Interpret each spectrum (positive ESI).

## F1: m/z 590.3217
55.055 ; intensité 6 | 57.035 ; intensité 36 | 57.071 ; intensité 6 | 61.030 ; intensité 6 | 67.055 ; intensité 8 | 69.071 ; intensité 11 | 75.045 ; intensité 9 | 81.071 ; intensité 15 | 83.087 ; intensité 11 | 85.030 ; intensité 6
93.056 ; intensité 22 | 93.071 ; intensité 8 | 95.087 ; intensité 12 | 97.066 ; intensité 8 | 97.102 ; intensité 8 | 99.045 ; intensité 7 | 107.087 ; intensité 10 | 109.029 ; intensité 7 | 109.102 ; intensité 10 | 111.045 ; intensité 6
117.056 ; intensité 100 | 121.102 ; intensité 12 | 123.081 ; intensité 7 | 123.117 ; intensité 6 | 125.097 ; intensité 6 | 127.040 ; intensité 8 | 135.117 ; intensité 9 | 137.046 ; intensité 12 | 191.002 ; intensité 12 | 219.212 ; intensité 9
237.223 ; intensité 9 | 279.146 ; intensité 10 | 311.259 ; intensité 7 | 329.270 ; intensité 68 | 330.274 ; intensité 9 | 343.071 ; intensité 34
C25H52NO12S+; most likely C25H48O12S as [M+NH4]+. No structure assigned. It comes off at 9.3 min.
Peak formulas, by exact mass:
- 329.270 C19H37O4+
- 311.259 C19H35O3+
- 279.146 C12H23O7+
- 237.223 C16H29O+
- 219.212 C16H27+
- 191.002 C6H7O5S+
- 127.040 C6H7O3+
- 117.056 C5H9O3+
- 111.045 C6H7O2+
- 109.102 C8H13+
- 109.029 C6H5O2+
- 107.087 C8H11+
- 99.045 C5H7O2+
- 97.102 C7H13+
- 97.066 C6H9O+
- 95.087 C7H11+
- 93.071 C7H9+
- 93.056 C3H9O3+
- 85.030 C4H5O2+
- 83.087 C6H11+
- 81.071 C6H9+
- 75.045 C3H7O2+
- 69.071 C5H9+
- 67.055 C5H7+
- 61.030 C2H5O2+
- 57.071 C4H9+
- 57.035 C3H5O+
- 55.055 C4H7+

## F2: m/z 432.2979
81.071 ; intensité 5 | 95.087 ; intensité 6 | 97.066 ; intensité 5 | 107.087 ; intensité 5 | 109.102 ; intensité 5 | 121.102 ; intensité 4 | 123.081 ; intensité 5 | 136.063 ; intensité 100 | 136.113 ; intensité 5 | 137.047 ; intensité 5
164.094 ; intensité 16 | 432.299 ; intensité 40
C23H38N5O3+; most likely C23H37N5O3 as [M+H]+. No structure assigned. It comes off at 9.3 min.
Ranked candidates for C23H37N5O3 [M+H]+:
- O=C(O)CCCCCCCCCCCCCCCCC(=O)Nc1ncnc2nc[nH]c12 (in silico) 0.14
- 10-(6-aminopurin-9-yl)-8-oxooctadecanoic acid, CCCCCCCCC(CC(=O)CCCCCCC(=O)O)n1cnc2c(N)ncnc21 0.11
- 9-(6-aminopurin-9-yl)-8-oxooctadecanoic acid, CCCCCCCCCC(C(=O)CCCCCCC(=O)O)n1cnc2c(N)ncnc21 0.07
- other 0.68
Peak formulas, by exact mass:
- 432.299 C23H38N5O3+ precursor
- 164.094 C7H10N5+
- 137.047 C5H5N4O+
- 136.113 C9H14N+
- 136.063 C5H6N5+
- 109.102 C8H13+
- 107.087 C8H11+
- 97.066 C6H9O+
- 95.087 C7H11+
- 81.071 C6H9+

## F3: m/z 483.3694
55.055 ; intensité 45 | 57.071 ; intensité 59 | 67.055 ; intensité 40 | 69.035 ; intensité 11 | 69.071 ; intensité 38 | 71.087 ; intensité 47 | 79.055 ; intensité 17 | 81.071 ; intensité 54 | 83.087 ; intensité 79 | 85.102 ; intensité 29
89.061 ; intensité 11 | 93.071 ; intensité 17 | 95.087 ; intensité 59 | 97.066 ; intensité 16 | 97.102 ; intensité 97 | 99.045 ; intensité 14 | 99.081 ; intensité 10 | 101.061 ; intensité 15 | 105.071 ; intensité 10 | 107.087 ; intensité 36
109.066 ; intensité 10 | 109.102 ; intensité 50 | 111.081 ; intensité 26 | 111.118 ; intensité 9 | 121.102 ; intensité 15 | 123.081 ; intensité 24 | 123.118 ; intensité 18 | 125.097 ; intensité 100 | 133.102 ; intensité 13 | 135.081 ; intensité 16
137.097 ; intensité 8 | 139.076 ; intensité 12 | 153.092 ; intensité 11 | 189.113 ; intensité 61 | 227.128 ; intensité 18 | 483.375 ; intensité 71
Low-mass fragments fit 135.081 C9H11O+, 111.118 C8H15+, 111.081 C7H11O+, 109.102 C8H13+, 109.066 C7H9O+, 107.087 C8H11+, 105.071 C8H9+, 101.061 C5H9O2+, 99.081 C6H11O+, 99.045 C5H7O2+, 97.102 C7H13+, 97.066 C6H9O+, 95.087 C7H11+, 93.071 C7H9+, 89.061 C4H9O2+, 85.102 C6H13+, 83.087 C6H11+, 81.071 C6H9+, 79.055 C6H7+. Formula candidates: C28H51O6+ (score 0.26, explains 74%). It comes off at 9.3 min.

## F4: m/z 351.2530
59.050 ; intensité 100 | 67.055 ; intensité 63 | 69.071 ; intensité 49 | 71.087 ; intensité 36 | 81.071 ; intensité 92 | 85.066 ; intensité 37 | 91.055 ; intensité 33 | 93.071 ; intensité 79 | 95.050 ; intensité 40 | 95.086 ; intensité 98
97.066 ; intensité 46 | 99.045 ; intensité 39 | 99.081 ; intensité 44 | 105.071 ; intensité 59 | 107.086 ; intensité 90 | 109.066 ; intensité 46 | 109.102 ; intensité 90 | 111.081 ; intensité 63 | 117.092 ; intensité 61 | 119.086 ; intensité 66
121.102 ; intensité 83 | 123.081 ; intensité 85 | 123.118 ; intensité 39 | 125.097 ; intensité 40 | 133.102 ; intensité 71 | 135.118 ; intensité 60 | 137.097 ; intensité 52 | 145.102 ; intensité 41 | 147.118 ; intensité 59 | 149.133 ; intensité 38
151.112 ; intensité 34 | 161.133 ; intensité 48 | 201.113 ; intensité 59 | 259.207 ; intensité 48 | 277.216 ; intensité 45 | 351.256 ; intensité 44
C21H35O4+; most likely C21H34O4 as [M+H]+. No structure assigned. It comes off at 9.4 min.
Peak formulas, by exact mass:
- 351.256 C21H35O4+ precursor
- 259.207 C18H27O+
- 201.113 C10H17O4+
- 161.133 C12H17+
- 151.112 C10H15O+
- 149.133 C11H17+
- 147.118 C11H15+
- 145.102 C11H13+
- 119.086 C9H11+
- 117.092 C6H13O2+
- 111.081 C7H11O+
- 109.102 C8H13+
- 109.066 C7H9O+
- 107.086 C8H11+
- 105.071 C8H9+
- 99.081 C6H11O+
- 99.045 C5H7O2+
- 97.066 C6H9O+
- 95.086 C7H11+
- 95.050 C6H7O+
- 93.071 C7H9+
- 91.055 C7H7+
- 85.066 C5H9O+
- 81.071 C6H9+
- 71.087 C5H11+
- 69.071 C5H9+
- 67.055 C5H7+
- 59.050 C3H7O+

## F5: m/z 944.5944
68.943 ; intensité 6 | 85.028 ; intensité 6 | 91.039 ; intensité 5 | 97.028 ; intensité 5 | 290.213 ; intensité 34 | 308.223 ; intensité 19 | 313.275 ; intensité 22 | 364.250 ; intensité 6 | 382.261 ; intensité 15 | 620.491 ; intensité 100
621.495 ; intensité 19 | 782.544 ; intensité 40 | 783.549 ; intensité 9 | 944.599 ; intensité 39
Losses from the precursor: C6H10O5 to 782.544, C12H20O10 to 620.491. It comes off at 9.4 min.

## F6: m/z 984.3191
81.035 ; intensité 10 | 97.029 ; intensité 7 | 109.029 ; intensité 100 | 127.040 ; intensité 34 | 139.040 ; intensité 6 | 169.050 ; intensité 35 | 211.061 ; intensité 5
Tentatively CC(=O)OCC1OC(OC2C(OC(C)=O)C(COC(C)=O)OC(OC3C(OC(C)=O)OC(COC(C)=O)C(OC(C)=O)C3OC(C)=O)C2OC(C)=O)C(OC(C)=O)C(OC(C)=O)C1OC(C)=O or a related isomer (C40H54O27, [M+NH4]+). Class: Organooxygen compounds. It comes off at 9.5 min.
Peak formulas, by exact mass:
- 211.061 C10H11O5+
- 169.050 C8H9O4+
- 139.040 C7H7O3+
- 127.040 C6H7O3+
- 109.029 C6H5O2+
- 97.029 C5H5O2+
- 81.035 C5H5O+

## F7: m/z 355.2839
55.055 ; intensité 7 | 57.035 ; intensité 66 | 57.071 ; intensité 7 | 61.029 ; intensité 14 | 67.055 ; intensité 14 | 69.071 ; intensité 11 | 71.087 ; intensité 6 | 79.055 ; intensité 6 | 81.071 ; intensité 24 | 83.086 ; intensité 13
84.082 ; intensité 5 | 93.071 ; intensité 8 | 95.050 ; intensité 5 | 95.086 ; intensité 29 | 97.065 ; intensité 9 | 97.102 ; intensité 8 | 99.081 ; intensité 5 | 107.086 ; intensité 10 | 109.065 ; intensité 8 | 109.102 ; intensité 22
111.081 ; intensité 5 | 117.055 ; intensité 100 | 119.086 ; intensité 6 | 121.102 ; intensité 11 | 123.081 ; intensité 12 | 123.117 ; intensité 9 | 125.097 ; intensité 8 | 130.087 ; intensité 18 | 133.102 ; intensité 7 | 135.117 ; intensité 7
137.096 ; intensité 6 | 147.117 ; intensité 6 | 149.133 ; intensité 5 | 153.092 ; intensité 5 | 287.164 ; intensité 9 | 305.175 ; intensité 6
C21H39O4+; most likely C21H38O4 as [M+H]+. No structure assigned. It comes off at 9.5 min.
Peak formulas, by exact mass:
- 153.092 C9H13O2+
- 149.133 C11H17+
- 147.117 C11H15+
- 119.086 C9H11+
- 117.055 C5H9O3+
- 111.081 C7H11O+
- 109.102 C8H13+
- 109.065 C7H9O+
- 107.086 C8H11+
- 99.081 C6H11O+
- 97.102 C7H13+
- 97.065 C6H9O+
- 95.086 C7H11+
- 95.050 C6H7O+
- 93.071 C7H9+
- 83.086 C6H11+
- 81.071 C6H9+
- 79.055 C6H7+
- 71.087 C5H11+
- 69.071 C5H9+
- 67.055 C5H7+
- 61.029 C2H5O2+
- 57.071 C4H9+
- 57.035 C3H5O+
- 55.055 C4H7+

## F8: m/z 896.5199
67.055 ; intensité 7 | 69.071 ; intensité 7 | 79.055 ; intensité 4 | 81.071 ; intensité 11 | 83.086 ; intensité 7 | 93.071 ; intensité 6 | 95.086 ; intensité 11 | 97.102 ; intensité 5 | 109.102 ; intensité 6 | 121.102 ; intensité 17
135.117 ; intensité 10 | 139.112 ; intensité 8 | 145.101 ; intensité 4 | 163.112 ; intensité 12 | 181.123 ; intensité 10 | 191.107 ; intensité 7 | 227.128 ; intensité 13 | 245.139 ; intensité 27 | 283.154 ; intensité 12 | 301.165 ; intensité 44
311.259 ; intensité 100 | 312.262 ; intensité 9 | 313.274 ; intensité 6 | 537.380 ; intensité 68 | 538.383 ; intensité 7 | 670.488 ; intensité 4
Low-mass fragments fit 109.102 C8H13+, 97.102 C7H13+, 95.086 C7H11+, 93.071 C7H9+, 83.086 C6H11+, 81.071 C6H9+, 69.071 C5H9+, 67.055 C5H7+. It comes off at 9.6 min.

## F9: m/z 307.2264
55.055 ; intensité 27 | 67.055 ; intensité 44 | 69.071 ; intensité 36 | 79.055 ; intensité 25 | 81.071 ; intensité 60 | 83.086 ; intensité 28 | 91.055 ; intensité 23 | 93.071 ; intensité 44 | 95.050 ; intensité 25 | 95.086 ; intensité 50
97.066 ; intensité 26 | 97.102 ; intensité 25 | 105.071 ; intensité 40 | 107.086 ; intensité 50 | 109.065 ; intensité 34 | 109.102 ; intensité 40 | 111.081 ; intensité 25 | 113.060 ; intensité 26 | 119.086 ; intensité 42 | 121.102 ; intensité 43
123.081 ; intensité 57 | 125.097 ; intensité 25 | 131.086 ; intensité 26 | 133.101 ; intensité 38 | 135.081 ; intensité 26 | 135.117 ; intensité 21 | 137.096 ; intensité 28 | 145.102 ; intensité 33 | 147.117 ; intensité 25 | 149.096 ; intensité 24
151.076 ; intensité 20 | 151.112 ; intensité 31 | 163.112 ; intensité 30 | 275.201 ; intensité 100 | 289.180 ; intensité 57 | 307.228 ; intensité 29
Composition C19H31O3+; not identified further. It comes off at 9.6 min.
Ranked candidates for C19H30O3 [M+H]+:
- CCC=CCC1C(=O)C=CC1CCCCCCCC(=O)OC 0.10
- other 0.90
Peak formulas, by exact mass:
- 307.228 C19H31O3+ precursor
- 163.112 C11H15O+
- 151.112 C10H15O+
- 151.076 C9H11O2+
- 149.096 C10H13O+
- 147.117 C11H15+
- 145.102 C11H13+
- 135.081 C9H11O+
- 131.086 C10H11+
- 119.086 C9H11+
- 113.060 C6H9O2+
- 111.081 C7H11O+
- 109.102 C8H13+
- 109.065 C7H9O+
- 107.086 C8H11+
- 105.071 C8H9+
- 97.102 C7H13+
- 97.066 C6H9O+
- 95.086 C7H11+
- 95.050 C6H7O+
- 93.071 C7H9+
- 91.055 C7H7+
- 83.086 C6H11+
- 81.071 C6H9+
- 79.055 C6H7+
- 69.071 C5H9+
- 67.055 C5H7+
- 55.055 C4H7+

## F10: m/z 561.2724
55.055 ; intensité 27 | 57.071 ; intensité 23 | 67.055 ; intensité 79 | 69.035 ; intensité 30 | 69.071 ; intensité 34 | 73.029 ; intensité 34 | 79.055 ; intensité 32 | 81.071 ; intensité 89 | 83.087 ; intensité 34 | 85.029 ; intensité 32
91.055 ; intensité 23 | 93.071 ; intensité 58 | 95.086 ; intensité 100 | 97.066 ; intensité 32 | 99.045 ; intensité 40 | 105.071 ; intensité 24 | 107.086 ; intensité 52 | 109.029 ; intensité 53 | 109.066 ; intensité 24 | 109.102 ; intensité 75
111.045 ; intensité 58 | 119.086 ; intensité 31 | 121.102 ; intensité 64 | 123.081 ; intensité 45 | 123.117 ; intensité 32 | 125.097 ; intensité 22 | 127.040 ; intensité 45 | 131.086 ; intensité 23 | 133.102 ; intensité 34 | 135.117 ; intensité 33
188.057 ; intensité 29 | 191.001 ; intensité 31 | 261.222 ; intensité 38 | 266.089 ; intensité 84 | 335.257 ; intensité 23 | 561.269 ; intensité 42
Ion formula probably C27H45O10S+. It comes off at 9.6 min.
Peak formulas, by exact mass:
- 131.086 C10H11+
- 127.040 C6H7O3+
- 119.086 C9H11+
- 111.045 C6H7O2+
- 109.102 C8H13+
- 109.066 C7H9O+
- 109.029 C6H5O2+
- 107.086 C8H11+
- 105.071 C8H9+
- 99.045 C5H7O2+
- 97.066 C6H9O+
- 95.086 C7H11+
- 93.071 C7H9+
- 91.055 C7H7+
- 85.029 C4H5O2+
- 83.087 C6H11+
- 81.071 C6H9+
- 79.055 C6H7+
- 73.029 C3H5O2+
- 69.071 C5H9+
- 69.035 C4H5O+
- 67.055 C5H7+
- 57.071 C4H9+
- 55.055 C4H7+

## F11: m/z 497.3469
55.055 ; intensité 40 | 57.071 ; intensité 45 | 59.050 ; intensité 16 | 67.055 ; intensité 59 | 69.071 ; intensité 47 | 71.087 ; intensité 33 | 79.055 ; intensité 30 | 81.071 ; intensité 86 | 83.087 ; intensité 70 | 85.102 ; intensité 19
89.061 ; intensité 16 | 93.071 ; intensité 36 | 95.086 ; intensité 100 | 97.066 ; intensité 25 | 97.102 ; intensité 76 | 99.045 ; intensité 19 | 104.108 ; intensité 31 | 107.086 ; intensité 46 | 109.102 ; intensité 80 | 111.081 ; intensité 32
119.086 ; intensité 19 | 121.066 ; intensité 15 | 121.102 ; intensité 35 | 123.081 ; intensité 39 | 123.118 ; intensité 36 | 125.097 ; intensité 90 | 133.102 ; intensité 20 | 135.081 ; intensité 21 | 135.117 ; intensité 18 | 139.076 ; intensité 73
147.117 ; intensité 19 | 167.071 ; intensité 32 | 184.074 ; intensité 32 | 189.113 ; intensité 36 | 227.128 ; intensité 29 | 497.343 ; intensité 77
Low-mass fragments fit 147.117 C11H15+, 135.081 C9H11O+, 121.066 C8H9O+, 119.086 C9H11+, 111.081 C7H11O+, 109.102 C8H13+, 107.086 C8H11+, 104.108 C5H14NO+, 99.045 C5H7O2+, 97.102 C7H13+, 97.066 C6H9O+, 95.086 C7H11+, 93.071 C7H9+, 89.061 C4H9O2+, 85.102 C6H13+, 83.087 C6H11+, 81.071 C6H9+, 79.055 C6H7+, 69.071 C5H9+. It comes off at 9.6 min.

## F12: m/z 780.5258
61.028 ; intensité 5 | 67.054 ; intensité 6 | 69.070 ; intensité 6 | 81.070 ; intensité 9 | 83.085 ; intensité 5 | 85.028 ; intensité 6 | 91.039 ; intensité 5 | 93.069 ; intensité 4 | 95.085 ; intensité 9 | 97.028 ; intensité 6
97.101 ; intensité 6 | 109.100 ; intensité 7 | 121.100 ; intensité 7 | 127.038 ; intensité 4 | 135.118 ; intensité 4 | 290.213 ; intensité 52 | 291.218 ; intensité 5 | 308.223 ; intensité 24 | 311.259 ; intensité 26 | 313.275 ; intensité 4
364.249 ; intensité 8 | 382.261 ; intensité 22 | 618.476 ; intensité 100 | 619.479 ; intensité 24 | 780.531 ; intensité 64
Losses from the precursor: C6H10O5 to 618.476. Low-mass fragments fit 69.070 C5H9+, 67.054 C5H7+. It comes off at 9.7 min.

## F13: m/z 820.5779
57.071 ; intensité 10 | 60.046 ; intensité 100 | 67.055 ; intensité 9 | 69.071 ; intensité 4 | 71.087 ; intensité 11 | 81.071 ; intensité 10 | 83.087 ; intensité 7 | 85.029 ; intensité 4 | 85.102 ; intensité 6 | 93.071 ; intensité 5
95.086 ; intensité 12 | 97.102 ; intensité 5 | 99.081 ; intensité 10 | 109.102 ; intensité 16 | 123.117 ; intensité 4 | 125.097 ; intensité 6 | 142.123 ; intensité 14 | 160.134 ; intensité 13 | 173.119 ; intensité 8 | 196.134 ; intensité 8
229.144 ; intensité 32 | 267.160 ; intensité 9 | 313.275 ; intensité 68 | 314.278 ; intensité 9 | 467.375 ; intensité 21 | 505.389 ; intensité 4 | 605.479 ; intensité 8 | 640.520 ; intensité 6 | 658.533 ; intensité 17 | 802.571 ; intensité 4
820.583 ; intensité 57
Low-mass fragments fit 173.119 C9H17O3+, 142.123 C8H16NO+, 109.102 C8H13+, 99.081 C6H11O+, 97.102 C7H13+, 95.086 C7H11+, 85.102 C6H13+, 83.087 C6H11+, 81.071 C6H9+, 71.087 C5H11+. It comes off at 9.7 min.

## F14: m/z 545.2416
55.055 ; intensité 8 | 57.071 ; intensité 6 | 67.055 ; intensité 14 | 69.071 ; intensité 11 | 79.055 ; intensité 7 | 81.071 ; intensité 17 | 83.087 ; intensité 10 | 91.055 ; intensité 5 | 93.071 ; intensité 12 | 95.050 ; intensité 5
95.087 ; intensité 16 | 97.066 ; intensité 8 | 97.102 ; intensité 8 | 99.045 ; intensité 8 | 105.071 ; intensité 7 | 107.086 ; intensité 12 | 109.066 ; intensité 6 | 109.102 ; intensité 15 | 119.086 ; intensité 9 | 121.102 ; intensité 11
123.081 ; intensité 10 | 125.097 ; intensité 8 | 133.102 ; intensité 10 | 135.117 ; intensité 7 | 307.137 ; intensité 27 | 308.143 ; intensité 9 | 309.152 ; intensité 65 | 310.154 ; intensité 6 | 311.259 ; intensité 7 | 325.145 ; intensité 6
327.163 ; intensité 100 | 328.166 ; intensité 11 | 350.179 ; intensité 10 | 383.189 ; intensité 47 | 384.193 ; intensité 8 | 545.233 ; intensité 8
Formula candidates: C33H34N2NaO4+ (score 0.51, explains 88%). Top candidate: [M+Na]+ of C33H34N2O4. Under C33H34N2NaO4+: peaks explained: 325.145 C20H21O4+, 119.086 C9H11+, 109.102 C8H13+, 109.066 C7H9O+, 107.086 C8H11+, 105.071 C8H9+, 99.045 C5H7O2+, 97.102 C7H13+, 97.066 C6H9O+, 95.087 C7H11+, 95.050 C6H7O+, 93.071 C7H9+, 91.055 C7H7+, 83.087 C6H11+, 81.071 C6H9+, 79.055 C6H7+, 69.071 C5H9+, 67.055 C5H7+, 57.071 C4H9+, 55.055 C4H7+. It comes off at 9.7 min.

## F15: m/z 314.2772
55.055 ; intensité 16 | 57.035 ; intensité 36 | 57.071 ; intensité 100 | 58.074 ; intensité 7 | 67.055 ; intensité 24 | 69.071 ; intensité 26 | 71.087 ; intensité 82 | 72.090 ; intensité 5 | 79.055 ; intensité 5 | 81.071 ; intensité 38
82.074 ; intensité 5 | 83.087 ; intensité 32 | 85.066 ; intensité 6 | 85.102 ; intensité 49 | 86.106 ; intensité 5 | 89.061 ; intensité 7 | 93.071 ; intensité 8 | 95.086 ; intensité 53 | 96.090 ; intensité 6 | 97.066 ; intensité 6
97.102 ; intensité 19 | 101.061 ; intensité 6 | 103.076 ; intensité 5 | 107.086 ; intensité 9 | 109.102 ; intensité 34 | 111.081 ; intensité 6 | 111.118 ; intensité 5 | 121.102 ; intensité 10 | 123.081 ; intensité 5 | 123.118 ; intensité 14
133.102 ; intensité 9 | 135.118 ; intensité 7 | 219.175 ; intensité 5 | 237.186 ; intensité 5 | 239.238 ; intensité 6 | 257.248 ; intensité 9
Low-mass fragments fit 111.081 C7H11O+, 109.102 C8H13+, 107.086 C8H11+, 101.061 C5H9O2+, 97.102 C7H13+, 97.066 C6H9O+, 95.086 C7H11+, 93.071 C7H9+, 89.061 C4H9O2+, 85.102 C6H13+, 85.066 C5H9O+, 83.087 C6H11+, 81.071 C6H9+, 79.055 C6H7+, 71.087 C5H11+. It comes off at 9.7 min.

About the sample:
Listed for the study as a whole: Synechococcus, environmental samples
Instrument: Q Exactive
Method: Pos mode, MS2
Material: algal extract
Title: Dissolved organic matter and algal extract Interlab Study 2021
